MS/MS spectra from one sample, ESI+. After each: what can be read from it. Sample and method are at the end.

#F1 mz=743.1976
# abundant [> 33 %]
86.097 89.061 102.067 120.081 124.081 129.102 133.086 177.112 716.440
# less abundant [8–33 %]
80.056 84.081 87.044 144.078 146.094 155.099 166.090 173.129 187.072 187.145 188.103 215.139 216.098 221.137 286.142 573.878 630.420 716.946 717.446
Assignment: By mass alone: 173.129 C8H17N2O2+, 133.086 C6H13O3+, 129.102 C6H13N2O+, 120.081 C8H10N+, 102.067 C3H8N3O+, 87.044 C4H7O2+, 86.097 C5H12N+, 84.081 C5H10N+. Possible markers: 133.086 (polyethylene glycol unit), 120.081 (phenylalanine immonium), 86.097 (leucine or isoleucine immonium). Formula: undetermined. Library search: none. RT = 4.7 min

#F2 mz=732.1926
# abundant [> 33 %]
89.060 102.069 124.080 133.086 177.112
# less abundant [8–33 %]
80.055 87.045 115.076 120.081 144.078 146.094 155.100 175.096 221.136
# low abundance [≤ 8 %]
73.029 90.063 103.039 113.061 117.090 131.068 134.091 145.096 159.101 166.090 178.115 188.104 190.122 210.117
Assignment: By mass alone: 120.081 C8H10N+, 115.076 C6H11O2+, 103.039 C4H7O3+, 89.060 C4H9O2+, 73.029 C3H5O2+. Possible markers: 89.060 (polyethylene glycol unit). Formula: undetermined. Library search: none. RT = 4.7 min

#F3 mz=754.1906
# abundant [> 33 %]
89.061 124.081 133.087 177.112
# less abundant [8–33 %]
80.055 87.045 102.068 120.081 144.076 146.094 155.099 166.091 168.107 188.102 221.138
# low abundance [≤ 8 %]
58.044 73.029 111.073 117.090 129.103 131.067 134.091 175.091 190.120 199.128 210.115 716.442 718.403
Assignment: By mass alone: 133.087 C6H13O3+, 120.081 C8H10N+, 73.029 C3H5O2+. Possible markers: 133.087 (polyethylene glycol unit). Formula: undetermined. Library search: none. RT = 4.7 min

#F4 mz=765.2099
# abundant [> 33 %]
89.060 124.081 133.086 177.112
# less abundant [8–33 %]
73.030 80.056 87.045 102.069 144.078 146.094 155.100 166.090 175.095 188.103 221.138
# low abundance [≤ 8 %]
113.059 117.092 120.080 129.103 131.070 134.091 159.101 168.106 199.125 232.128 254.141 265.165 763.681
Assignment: By mass alone: 133.086 C6H13O3+, 89.060 C4H9O2+, 87.045 C4H7O2+. Possible markers: 133.086 (polyethylene glycol unit), 89.060 (polyethylene glycol unit). Formula: undetermined. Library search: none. RT = 4.7 min

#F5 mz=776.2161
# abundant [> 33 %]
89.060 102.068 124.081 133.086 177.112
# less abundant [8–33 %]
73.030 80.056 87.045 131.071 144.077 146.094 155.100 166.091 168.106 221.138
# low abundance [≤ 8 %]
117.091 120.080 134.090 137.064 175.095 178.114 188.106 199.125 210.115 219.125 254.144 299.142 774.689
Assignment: By mass alone: 144.077 C5H10N3O2+, 133.086 C6H13O3+, 131.071 C6H11O3+, 117.091 C6H13O2+, 89.060 C4H9O2+, 87.045 C4H7O2+. Possible markers: 133.086 (polyethylene glycol unit), 89.060 (polyethylene glycol unit). Formula: undetermined. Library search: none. RT = 4.7 min

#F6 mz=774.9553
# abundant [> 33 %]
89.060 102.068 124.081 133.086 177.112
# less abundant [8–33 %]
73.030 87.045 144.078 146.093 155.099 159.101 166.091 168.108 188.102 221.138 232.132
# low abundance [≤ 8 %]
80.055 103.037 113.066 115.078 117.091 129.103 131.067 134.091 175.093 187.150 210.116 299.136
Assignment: By mass alone: 133.086 C6H13O3+, 117.091 C6H13O2+, 89.060 C4H9O2+, 87.045 C4H7O2+. Possible markers: 133.086 (polyethylene glycol unit), 89.060 (polyethylene glycol unit). Formula: undetermined. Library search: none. RT = 4.7 min

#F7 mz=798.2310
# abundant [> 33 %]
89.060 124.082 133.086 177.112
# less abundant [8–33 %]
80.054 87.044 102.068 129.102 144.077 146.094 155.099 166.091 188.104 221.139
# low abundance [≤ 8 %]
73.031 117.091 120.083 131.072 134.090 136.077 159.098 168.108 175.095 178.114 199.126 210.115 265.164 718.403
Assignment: By mass alone: 144.077 C5H10N3O2+, 133.086 C6H13O3+, 129.102 C6H13N2O+, 117.091 C6H13O2+, 89.060 C4H9O2+, 87.044 C4H7O2+. Possible markers: 133.086 (polyethylene glycol unit), 89.060 (polyethylene glycol unit). Formula: undetermined. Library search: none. RT = 4.8 min

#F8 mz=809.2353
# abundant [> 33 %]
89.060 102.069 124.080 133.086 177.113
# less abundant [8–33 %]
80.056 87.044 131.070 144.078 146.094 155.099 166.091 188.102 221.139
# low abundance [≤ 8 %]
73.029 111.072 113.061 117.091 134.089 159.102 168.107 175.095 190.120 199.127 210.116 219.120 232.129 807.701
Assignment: By mass alone: 133.086 C6H13O3+, 117.091 C6H13O2+, 89.060 C4H9O2+, 87.044 C4H7O2+. Possible markers: 133.086 (polyethylene glycol unit), 89.060 (polyethylene glycol unit). Formula: undetermined. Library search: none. RT = 4.8 min

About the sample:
Source: Homo sapiens
MS platform: impact
Clinical group: inflammatory bowel disease
Material: intestinal biopsy
